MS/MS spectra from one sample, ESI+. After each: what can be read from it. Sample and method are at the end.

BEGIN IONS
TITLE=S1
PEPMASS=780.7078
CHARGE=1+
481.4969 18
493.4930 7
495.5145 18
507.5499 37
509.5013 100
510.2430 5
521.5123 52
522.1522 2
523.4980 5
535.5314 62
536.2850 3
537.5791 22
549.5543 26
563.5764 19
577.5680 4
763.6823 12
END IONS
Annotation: The ion is C48H94NO6+. A better scan would help confirm this. RT = 1627 s

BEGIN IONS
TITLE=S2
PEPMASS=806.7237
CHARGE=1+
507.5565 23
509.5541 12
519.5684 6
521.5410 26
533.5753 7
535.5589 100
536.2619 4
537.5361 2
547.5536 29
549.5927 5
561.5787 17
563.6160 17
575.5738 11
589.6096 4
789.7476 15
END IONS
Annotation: Tentative composition C50H96NO6+. A better scan would help confirm this. RT = 1626 s

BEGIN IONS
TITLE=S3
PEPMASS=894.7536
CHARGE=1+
293.2282 3
311.2305 7
313.2696 3
547.5716 21
549.5233 100 C36H69O3+
550.1644 5
571.5487 6 C39H71O2+
573.5197 8
575.5593 2
595.5222 4
597.5707 2
599.5491 5
621.5531 9
623.5359 16
625.5902 3
649.5829 4
859.7514 3
877.7876 40
END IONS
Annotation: Tentative composition C57H100NO6+. A better scan would help confirm this. (p = 0.75). RT = 1625 s

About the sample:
Organism: Homo sapiens
Instrument: LTQ Orbitrap Velos
Run details: strain: Huh7 cell line; treatment: vehicle (DMSO); material: cultured cells (lipid extract); method: positive ion mode lipidomics, LC-MS/MS; time: 72 h
Title: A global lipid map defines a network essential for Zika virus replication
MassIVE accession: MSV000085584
